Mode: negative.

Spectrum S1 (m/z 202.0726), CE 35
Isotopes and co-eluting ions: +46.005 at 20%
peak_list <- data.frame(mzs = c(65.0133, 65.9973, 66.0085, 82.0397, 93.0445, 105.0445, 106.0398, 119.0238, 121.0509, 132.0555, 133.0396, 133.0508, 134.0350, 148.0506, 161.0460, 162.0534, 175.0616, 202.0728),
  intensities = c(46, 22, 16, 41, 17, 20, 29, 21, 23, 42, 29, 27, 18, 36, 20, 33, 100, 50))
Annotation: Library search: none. Formula: undetermined. Losses from the precursor: HCN to 175.0616. Low-mass fragments fit 161.0460 C6H9O5-, 133.0508 C5H9O4-, 121.0509 C4H9O4-. Possible markers: 161.0460 (hexose fragment). Retention time: 23.1 min.

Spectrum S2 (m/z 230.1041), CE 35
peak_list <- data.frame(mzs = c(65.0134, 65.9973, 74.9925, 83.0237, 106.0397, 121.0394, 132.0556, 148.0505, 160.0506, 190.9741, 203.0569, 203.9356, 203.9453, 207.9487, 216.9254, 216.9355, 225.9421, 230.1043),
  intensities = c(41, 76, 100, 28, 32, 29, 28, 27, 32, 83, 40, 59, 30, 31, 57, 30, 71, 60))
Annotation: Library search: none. Formula: undetermined. The spectrum may be mixed. Retention time: 23.3 min.

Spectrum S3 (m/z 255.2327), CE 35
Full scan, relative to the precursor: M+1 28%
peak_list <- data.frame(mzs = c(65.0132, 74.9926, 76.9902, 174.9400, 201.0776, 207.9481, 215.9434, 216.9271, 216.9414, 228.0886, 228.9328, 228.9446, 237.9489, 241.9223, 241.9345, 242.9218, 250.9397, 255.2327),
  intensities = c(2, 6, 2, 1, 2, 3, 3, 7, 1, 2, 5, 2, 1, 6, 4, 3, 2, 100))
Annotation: Ion formula C16H31O2-; adduct and structure open. Retention time: 23.3 min.

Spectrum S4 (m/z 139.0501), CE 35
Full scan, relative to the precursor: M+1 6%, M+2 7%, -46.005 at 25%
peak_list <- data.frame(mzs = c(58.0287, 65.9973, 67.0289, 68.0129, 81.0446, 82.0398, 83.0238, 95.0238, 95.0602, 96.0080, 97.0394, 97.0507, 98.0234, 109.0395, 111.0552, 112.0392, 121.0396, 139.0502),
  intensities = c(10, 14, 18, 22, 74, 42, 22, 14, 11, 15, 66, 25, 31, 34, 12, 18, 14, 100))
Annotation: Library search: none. Formula: undetermined. Losses from the precursor: H2O to 121.0396, HCN to 112.0392, CH2O to 109.0395, C2H2O to 97.0394. Retention time: 23.4 min.

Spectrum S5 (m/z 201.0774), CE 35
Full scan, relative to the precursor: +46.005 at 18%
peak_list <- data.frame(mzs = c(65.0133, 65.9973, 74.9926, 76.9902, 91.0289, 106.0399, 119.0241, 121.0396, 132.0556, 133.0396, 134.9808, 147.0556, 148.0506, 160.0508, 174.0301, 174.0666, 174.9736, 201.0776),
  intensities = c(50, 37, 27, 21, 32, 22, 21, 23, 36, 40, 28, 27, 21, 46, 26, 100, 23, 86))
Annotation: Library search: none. Formula: undetermined. Losses from the precursor: HCN to 174.0666. Retention time: 23.4 min.

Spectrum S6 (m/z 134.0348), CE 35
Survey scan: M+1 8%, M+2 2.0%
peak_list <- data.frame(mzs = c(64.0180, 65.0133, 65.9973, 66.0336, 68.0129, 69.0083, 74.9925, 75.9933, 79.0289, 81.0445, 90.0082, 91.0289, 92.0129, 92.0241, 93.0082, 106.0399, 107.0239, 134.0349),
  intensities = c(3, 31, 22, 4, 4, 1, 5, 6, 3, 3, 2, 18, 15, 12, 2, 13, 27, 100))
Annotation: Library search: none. Formula: undetermined. Losses from the precursor: HCN to 107.0239, CO to 106.0399, C2H2O to 92.0241, HNCO to 91.0289. Retention time: 23.4 min.

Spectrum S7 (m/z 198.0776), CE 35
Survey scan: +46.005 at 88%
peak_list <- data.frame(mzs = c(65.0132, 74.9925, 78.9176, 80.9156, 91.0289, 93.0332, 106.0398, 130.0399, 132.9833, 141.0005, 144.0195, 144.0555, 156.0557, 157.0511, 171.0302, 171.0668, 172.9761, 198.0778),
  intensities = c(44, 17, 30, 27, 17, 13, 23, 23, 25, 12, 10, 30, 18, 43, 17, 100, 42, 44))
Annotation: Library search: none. Formula: undetermined. Losses from the precursor: HCN to 171.0668. Low-mass fragments fit 171.0668 C8H11O4-, 157.0511 C7H9O4-. Retention time: 23.4 min.

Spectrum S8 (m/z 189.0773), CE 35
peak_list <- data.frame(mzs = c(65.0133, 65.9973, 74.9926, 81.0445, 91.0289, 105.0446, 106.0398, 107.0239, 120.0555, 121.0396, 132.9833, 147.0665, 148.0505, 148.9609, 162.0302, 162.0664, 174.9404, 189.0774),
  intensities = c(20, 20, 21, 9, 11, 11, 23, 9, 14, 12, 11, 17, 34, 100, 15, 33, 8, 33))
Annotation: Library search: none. Formula: undetermined. Losses from the precursor: HCN to 162.0664, C2H2O to 147.0665. Low-mass fragments fit 147.0665 C6H11O4-. Retention time: 23.5 min.

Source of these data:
Instrument: Q Exactive
Study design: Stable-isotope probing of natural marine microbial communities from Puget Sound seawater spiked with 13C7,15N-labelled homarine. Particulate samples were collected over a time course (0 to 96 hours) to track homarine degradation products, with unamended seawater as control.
Sample: method: HILIC negative mode DDA; run type: blank
Title: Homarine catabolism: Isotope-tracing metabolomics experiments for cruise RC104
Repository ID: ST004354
